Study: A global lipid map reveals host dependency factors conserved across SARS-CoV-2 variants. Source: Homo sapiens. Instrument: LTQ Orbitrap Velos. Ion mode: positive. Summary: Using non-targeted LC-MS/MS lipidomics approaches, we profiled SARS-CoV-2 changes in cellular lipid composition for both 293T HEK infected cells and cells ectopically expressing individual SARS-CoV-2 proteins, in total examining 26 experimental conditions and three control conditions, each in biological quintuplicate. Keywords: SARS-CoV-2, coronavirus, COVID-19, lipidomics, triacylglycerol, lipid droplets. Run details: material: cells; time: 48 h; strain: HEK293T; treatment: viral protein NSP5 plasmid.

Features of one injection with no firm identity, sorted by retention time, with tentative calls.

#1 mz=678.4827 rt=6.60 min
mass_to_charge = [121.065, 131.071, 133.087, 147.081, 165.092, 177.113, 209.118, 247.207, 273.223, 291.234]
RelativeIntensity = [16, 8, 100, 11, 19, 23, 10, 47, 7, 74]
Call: [M+NH4]+ of C35H64O11; a weak lead is CCCCCCCCCc1ccc(OCCOCCOCCOCCOCCOCCOCCOCCOCCOCCO)cc1 or something close to it. Class: Phenol ethers. (p = 0.53).
Annotated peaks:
  m/z 121.065 C8H9O+
  m/z 131.071 C6H11O3+
  m/z 133.087 C6H13O3+
  m/z 147.081 C10H11O+
  m/z 165.092 C10H13O2+
  m/z 177.113 C8H17O4+
  m/z 209.118 C12H17O3+
  m/z 247.207 C17H27O+
  m/z 273.223 C19H29O+
  m/z 291.234 C19H31O2+
Structure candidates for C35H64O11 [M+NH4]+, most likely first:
  CCCCCCCCCc1ccc(OCCOCCOCCOCCOCCOCCOCCOCCOCCOCCO)cc1 34%
  CC(C)CC(C)CC(C)c1ccc(OCCOCCOCCOCCOCCOCCOCCOCCOCCOCCO)cc1 6%
  CCC(C)CCC(CC)c1ccc(OCCOCCOCCOCCOCCOCCOCCOCCOCCOCCO)cc1 6%
  CCCCCCC(C)(C)c1ccc(OCCOCCOCCOCCOCCOCCOCCOCCOCCOCCO)cc1 4%
  CC(C)CCCCCCc1ccc(OCCOCCOCCOCCOCCOCCOCCOCCOCCOCCO)cc1 3%
  other 47%

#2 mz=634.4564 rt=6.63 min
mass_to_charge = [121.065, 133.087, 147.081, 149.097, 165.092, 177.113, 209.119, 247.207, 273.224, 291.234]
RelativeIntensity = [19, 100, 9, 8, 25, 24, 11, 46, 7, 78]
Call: Tentatively Nonoxynol-9, CCCCCCCCCc1ccc(OCCOCCOCCOCCOCCOCCOCCOCCOCCO)cc1 (C33H60O10, [M+NH4]+). Class: Phenol ethers. (p = 0.52).
Annotated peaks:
  m/z 121.065 C8H9O+
  m/z 133.087 C6H13O3+
  m/z 147.081 C10H11O+
  m/z 149.097 C10H13O+
  m/z 165.092 C10H13O2+
  m/z 177.113 C8H17O4+
  m/z 209.119 C12H17O3+
  m/z 247.207 C17H27O+
  m/z 291.234 C19H31O2+
Structure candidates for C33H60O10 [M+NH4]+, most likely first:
  Nonoxynol-9, CCCCCCCCCc1ccc(OCCOCCOCCOCCOCCOCCOCCOCCOCCO)cc1 52%
  CCC(C)CCC(CC)c1ccc(OCCOCCOCCOCCOCCOCCOCCOCCOCCO)cc1 7%
  CCC(C)CC(C)(CC)c1ccc(OCCOCCOCCOCCOCCOCCOCCOCCOCCO)cc1 6%
  CCCCCCC(C)(C)c1ccc(OCCOCCOCCOCCOCCOCCOCCOCCOCCO)cc1 5%
  other 30%

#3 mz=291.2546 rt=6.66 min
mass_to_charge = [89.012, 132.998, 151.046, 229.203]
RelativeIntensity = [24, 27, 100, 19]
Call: Ion formula probably C16H35O4+. This scan alone may not settle the call. Much of the strong signal is not assigned to this ion.

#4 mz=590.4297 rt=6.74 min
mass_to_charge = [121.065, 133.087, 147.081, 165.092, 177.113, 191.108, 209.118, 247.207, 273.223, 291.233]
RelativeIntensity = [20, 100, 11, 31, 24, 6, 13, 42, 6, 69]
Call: [M+NH4]+ of C31H56O9; a weak lead is CCCCCCCCCc1ccc(OCCOCCOCCOCCOCCOCCOCCOCCO)cc1 or something close to it. Class: Phenol ethers. (p = 0.52).
Annotated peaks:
  m/z 121.065 C8H9O+
  m/z 147.081 C10H11O+
  m/z 165.092 C10H13O2+
  m/z 191.108 C12H15O2+
  m/z 209.118 C12H17O3+
  m/z 247.207 C17H27O+
  m/z 273.223 C19H29O+
  m/z 291.233 C19H31O2+
Structure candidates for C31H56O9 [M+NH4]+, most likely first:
  CCCCCCCCCc1ccc(OCCOCCOCCOCCOCCOCCOCCOCCO)cc1 40%
  CCCCCCC(C)(C)c1ccc(OCCOCCOCCOCCOCCOCCOCCOCCO)cc1 8%
  CCCCC(CCCC)c1ccc(OCCOCCOCCOCCOCCOCCOCCOCCO)cc1 4%
  CCC(C)CCC(CC)c1ccc(OCCOCCOCCOCCOCCOCCOCCOCCO)cc1 4%
  other 44%

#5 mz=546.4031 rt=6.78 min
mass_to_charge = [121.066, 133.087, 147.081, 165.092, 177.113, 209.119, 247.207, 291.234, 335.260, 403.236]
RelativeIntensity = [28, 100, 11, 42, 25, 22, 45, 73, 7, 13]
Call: [M+NH4]+ of C29H52O8; a weak lead is CCCCCCCCCc1ccc(OCCOCCOCCOCCOCCOCCOCCO)cc1 or something close to it. (p = 0.51).
Annotated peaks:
  m/z 121.066 C8H9O+
  m/z 147.081 C10H11O+
  m/z 165.092 C10H13O2+
  m/z 209.119 C12H17O3+
  m/z 247.207 C17H27O+
  m/z 291.234 C19H31O2+
  m/z 403.236 C20H35O8+
Structure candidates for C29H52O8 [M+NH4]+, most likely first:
  CCCCCCCCCc1ccc(OCCOCCOCCOCCOCCOCCOCCO)cc1 21%
  CCCCCCC(C)(C)c1ccc(OCCOCCOCCOCCOCCOCCOCCO)cc1 17%
  other 62%

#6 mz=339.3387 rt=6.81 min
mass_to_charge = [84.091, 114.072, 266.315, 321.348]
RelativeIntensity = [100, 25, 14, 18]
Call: The ion is C21H43N2O+. This scan alone may not settle the call. Much of the strong signal is not assigned to this ion.

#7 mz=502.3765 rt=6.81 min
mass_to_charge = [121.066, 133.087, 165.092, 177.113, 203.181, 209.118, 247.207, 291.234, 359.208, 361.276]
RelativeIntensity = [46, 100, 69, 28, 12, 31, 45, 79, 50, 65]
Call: [M+NH4]+ of C27H48O7; a weak lead is CCCCCCCCCc1ccc(OCCOCCOCCOCCOCCOCCO)cc1 or something close to it. (p = 0.51).
Annotated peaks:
  m/z 121.066 C8H9O+
  m/z 165.092 C10H13O2+
  m/z 203.181 C15H23+
  m/z 209.118 C12H17O3+
  m/z 247.207 C17H27O+
  m/z 359.208 C18H31O7+
Structure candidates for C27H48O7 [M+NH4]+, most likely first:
  CCCCCCCCCc1ccc(OCCOCCOCCOCCOCCOCCO)cc1 21%
  CCCCCCC(C)(C)c1ccc(OCCOCCOCCOCCOCCOCCO)cc1 9%
  other 70%

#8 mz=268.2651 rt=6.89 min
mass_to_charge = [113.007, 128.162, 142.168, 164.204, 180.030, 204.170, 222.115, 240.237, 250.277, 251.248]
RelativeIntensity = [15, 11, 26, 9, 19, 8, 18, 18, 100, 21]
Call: Ion formula probably C17H34NO+. This scan alone may not settle the call. Much of the strong signal is not assigned to this ion.

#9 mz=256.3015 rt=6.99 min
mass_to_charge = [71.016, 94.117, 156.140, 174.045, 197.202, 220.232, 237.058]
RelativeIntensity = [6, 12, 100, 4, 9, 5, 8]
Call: Ion formula probably C17H38N+. Much of the strong signal is not assigned to this ion.

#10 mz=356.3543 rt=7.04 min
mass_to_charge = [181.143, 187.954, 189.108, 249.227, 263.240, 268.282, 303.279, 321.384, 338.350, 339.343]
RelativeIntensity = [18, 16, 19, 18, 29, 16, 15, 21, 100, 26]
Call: Ion formula probably C22H46NO2+. Much of the strong signal is not assigned to this ion.

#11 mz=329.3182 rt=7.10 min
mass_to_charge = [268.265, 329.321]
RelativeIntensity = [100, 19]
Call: The ion is C19H41N2O2+. This scan alone may not settle the call. (p = 0.93).
Annotated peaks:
  m/z 268.265 C17H34NO+
  m/z 329.321 C19H41N2O2+ precursor
Structure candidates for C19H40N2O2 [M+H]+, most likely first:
  N,N-dimethyl-3-(tetradecanoylamino)propan-1-amine oxide, CCCCCCCCCCCCCC(=O)NCCC[N+](C)(C)[O-] 16%
  other 84%

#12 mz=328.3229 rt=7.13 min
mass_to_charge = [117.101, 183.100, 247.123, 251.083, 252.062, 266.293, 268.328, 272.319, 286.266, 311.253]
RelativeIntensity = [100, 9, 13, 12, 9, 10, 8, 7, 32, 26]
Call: Ion formula probably C20H42NO2+. Much of the strong signal is not assigned to this ion.

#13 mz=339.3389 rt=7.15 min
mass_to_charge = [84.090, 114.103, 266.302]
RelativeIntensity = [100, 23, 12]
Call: Ion formula probably C21H43N2O+. This scan alone may not settle the call. Much of the strong signal is not assigned to this ion.

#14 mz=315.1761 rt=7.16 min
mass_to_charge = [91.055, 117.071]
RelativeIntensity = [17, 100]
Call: Tentative formulas, best first: C23H23O+ (score 0.88, explains 67%). If C23H23O+: fragment formulas: 117.071 C9H9+, 91.055 C7H7+. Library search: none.

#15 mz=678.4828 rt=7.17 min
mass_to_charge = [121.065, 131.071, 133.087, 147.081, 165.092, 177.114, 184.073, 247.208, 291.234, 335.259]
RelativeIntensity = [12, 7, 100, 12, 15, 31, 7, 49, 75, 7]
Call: [M+NH4]+ of C35H64O11; a weak lead is CCCCCCCCCc1ccc(OCCOCCOCCOCCOCCOCCOCCOCCOCCOCCO)cc1 or something close to it. Class: Phenol ethers. (p = 0.52).
Annotated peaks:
  m/z 121.065 C8H9O+
  m/z 131.071 C6H11O3+
  m/z 133.087 C6H13O3+
  m/z 147.081 C10H11O+
  m/z 165.092 C10H13O2+
  m/z 177.114 C8H17O4+
  m/z 247.208 C17H27O+
  m/z 291.234 C19H31O2+
  m/z 335.259 C21H35O3+
Structure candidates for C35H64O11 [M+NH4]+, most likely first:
  CCCCCCCCCc1ccc(OCCOCCOCCOCCOCCOCCOCCOCCOCCOCCO)cc1 34%
  CC(C)CC(C)CC(C)c1ccc(OCCOCCOCCOCCOCCOCCOCCOCCOCCOCCO)cc1 6%
  CCC(C)CCC(CC)c1ccc(OCCOCCOCCOCCOCCOCCOCCOCCOCCOCCO)cc1 6%
  CCCCCCC(C)(C)c1ccc(OCCOCCOCCOCCOCCOCCOCCOCCOCCOCCO)cc1 4%
  CC(C)CCCCCCc1ccc(OCCOCCOCCOCCOCCOCCOCCOCCOCCOCCO)cc1 3%
  other 47%

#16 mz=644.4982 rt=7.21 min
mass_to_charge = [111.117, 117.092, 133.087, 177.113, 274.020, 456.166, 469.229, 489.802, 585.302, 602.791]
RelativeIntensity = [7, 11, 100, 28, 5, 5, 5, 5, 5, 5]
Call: [M+NH4]+ of C32H66O11; a weak lead is CCCCCCCCCCCCOCCOCCOCCOCCOCCOCCOCCOCCOCCOCCO or something close to it. Class: Organooxygen compounds. (p = 0.66).
Annotated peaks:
  m/z 111.117 C8H15+
  m/z 117.092 C6H13O2+
  m/z 133.087 C6H13O3+
  m/z 177.113 C8H17O4+
Structure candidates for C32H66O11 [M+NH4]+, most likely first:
  CCCCCCCCCCCCOCCOCCOCCOCCOCCOCCOCCOCCOCCOCCO 66%
  other 34%

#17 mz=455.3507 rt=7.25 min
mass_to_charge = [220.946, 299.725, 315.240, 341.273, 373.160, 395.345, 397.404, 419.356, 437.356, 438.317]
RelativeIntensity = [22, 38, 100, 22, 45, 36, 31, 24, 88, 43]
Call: Ion formula probably C25H47N2O5+. This scan alone may not settle the call. Much of the strong signal is not assigned to this ion.

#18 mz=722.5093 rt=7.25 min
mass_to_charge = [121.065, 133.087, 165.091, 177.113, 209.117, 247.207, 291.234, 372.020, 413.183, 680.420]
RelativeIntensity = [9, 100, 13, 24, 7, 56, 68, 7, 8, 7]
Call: [M+NH4]+ of C37H68O12; a weak lead is CCCCCCCCCc1ccc(OCCOCCOCCOCCOCCOCCOCCOCCOCCOCCOCCO)cc1 or something close to it. Class: Phenol ethers. (p = 0.52).
Annotated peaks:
  m/z 121.065 C8H9O+
  m/z 133.087 C6H13O3+
  m/z 165.091 C10H13O2+
  m/z 177.113 C8H17O4+
  m/z 247.207 C17H27O+
  m/z 291.234 C19H31O2+
Structure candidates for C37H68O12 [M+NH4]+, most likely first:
  CCCCCCCCCc1ccc(OCCOCCOCCOCCOCCOCCOCCOCCOCCOCCOCCO)cc1 39%
  CCCCCCC(C)(C)c1ccc(OCCOCCOCCOCCOCCOCCOCCOCCOCCOCCOCCO)cc1 5%
  CCC(C)CCC(CC)c1ccc(OCCOCCOCCOCCOCCOCCOCCOCCOCCOCCOCCO)cc1 5%
  CCCCCC(C)(CC)c1ccc(OCCOCCOCCOCCOCCOCCOCCOCCOCCOCCOCCO)cc1 4%
  other 47%

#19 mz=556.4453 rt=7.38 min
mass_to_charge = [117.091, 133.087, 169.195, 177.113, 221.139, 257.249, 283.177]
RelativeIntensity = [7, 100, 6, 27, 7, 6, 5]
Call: [M+NH4]+ of C28H58O9; a weak lead is Octaethylene glycol monododecyl ether, CCCCCCCCCCCCOCCOCCOCCOCCOCCOCCOCCOCCO or something close to it. Class: Organooxygen compounds. (p = 0.69).
Annotated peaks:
  m/z 117.091 C6H13O2+
  m/z 133.087 C6H13O3+
  m/z 169.195 C12H25+
  m/z 177.113 C8H17O4+
  m/z 221.139 C10H21O5+
  m/z 257.249 C16H33O2+
  m/z 283.177 C12H27O7+
Structure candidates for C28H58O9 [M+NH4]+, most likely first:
  Octaethylene glycol monododecyl ether, CCCCCCCCCCCCOCCOCCOCCOCCOCCOCCOCCOCCO 69%
  other 31%

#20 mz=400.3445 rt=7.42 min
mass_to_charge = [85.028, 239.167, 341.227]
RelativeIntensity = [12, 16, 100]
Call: Ion formula probably C23H46NO4+. This scan alone may not settle the call. Much of the strong signal is not assigned to this ion.

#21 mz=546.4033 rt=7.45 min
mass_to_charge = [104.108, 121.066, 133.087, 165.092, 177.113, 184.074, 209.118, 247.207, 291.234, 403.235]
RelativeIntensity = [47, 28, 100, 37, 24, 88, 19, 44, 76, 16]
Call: By mass alone: 165.092 C10H13O2+, 133.087 C6H13O3+, 121.066 C8H9O+, 104.108 C5H14NO+. Often a marker: 133.087 (polyethylene glycol unit), 104.108 (choline); isomers are possible. No confident formula. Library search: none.

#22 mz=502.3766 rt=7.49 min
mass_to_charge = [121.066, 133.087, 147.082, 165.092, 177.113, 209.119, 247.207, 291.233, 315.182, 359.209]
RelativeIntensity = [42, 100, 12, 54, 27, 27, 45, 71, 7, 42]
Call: [M+NH4]+ of C27H48O7; a weak lead is CCCCCCCCCc1ccc(OCCOCCOCCOCCOCCOCCO)cc1 or something close to it. Class: Benzene and substituted derivatives. (p = 0.52).
Annotated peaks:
  m/z 121.066 C8H9O+
  m/z 147.082 C10H11O+
  m/z 165.092 C10H13O2+
  m/z 209.119 C12H17O3+
  m/z 247.207 C17H27O+
  m/z 315.182 C16H27O6+
  m/z 359.209 C18H31O7+
Structure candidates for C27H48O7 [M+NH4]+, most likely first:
  CCCCCCCCCc1ccc(OCCOCCOCCOCCOCCOCCO)cc1 37%
  CCCCCCC(C)(C)c1ccc(OCCOCCOCCOCCOCCOCCO)cc1 29%
  CCC(C)CCC(CC)c1ccc(OCCOCCOCCOCCOCCOCCO)cc1 4%
  other 30%

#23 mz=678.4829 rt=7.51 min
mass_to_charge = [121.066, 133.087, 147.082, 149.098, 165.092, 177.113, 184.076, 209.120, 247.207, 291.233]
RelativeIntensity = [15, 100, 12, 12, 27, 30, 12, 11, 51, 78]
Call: [M+NH4]+ of C35H64O11; a weak lead is CCCCCCCCCc1ccc(OCCOCCOCCOCCOCCOCCOCCOCCOCCOCCO)cc1 or something close to it. Class: Phenol ethers. (p = 0.52).
Annotated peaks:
  m/z 121.066 C8H9O+
  m/z 133.087 C6H13O3+
  m/z 147.082 C10H11O+
  m/z 149.098 C10H13O+
  m/z 165.092 C10H13O2+
  m/z 177.113 C8H17O4+
  m/z 184.076 C12H10NO+
  m/z 209.120 C15H15N+•
  m/z 247.207 C17H27O+
  m/z 291.233 C19H31O2+
Structure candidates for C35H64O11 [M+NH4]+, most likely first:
  CCCCCCCCCc1ccc(OCCOCCOCCOCCOCCOCCOCCOCCOCCOCCO)cc1 34%
  CC(C)CC(C)CC(C)c1ccc(OCCOCCOCCOCCOCCOCCOCCOCCOCCOCCO)cc1 6%
  CCC(C)CCC(CC)c1ccc(OCCOCCOCCOCCOCCOCCOCCOCCOCCOCCO)cc1 6%
  CCCCCCC(C)(C)c1ccc(OCCOCCOCCOCCOCCOCCOCCOCCOCCOCCO)cc1 4%
  CC(C)CCCCCCc1ccc(OCCOCCOCCOCCOCCOCCOCCOCCOCCOCCO)cc1 3%
  other 47%

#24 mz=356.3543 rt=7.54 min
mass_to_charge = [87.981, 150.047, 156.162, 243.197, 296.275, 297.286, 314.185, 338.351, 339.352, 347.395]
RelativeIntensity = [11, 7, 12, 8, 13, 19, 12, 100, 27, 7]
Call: Ion formula probably C22H46NO2+. Much of the strong signal is not assigned to this ion.

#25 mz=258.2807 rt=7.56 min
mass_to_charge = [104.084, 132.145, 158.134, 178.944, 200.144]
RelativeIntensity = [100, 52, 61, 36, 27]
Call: Ion formula probably C16H36NO+. Much of the strong signal is not assigned to this ion.

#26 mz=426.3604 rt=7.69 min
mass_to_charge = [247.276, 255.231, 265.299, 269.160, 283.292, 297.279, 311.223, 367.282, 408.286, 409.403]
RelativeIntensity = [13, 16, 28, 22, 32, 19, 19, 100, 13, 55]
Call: Ion formula probably C25H48NO4+. This scan alone may not settle the call.

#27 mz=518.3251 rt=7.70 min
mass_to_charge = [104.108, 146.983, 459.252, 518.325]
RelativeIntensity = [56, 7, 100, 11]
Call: Probably LPC 16:0, C24H50NO7P, as [M+Na]+. (p = 0.73).
Annotated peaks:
  m/z 104.108 C5H14NO+
  m/z 146.983 C2H5NaO4P+
  m/z 459.252 C21H41NaO7P+
  m/z 518.325 C24H50NNaO7P+ precursor

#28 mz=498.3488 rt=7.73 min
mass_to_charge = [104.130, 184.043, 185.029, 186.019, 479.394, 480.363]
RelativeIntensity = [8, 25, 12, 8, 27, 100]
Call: Ion formula probably C24H51NO7P+. What was isolated is the M+2 isotope of that ion.

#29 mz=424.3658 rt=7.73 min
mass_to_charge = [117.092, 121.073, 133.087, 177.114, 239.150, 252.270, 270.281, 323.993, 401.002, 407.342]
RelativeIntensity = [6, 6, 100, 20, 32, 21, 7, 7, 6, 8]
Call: Likely Laureth-5, CCCCCCCCCCCCOCCOCCOCCOCCOCCO or a close isomer (C22H46O6, [M+NH4]+). Class: Organooxygen compounds. This scan alone may not settle the call. (p = 0.75).
Annotated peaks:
  m/z 117.092 C6H13O2+
  m/z 239.150 C10H23O6+
Structure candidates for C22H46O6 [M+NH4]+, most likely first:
  Laureth-5, CCCCCCCCCCCCOCCOCCOCCOCCOCCO 75%
  other 25%

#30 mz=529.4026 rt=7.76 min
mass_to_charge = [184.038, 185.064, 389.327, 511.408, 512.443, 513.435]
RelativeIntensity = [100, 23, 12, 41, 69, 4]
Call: The ion is C32H53N2O4+. This scan alone may not settle the call. Much of the strong signal is not assigned to this ion.

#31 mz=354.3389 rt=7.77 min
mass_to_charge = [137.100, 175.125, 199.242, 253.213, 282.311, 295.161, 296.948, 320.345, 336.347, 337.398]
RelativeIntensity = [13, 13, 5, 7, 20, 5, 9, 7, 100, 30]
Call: The ion is C22H44NO2+. This scan alone may not settle the call. Much of the strong signal is not assigned to this ion.

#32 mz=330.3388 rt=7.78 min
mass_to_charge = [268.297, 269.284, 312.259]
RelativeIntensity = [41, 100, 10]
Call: The ion is C20H44NO2+. This scan alone may not settle the call.

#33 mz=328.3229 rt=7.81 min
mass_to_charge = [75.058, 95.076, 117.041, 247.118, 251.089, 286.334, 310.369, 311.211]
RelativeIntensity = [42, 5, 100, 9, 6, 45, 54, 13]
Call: The ion is C20H42NO2+. Much of the strong signal is not assigned to this ion.

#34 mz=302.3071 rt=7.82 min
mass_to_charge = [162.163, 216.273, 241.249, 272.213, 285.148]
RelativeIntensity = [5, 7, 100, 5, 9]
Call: The ion is C18H40NO2+. Much of the strong signal is not assigned to this ion.
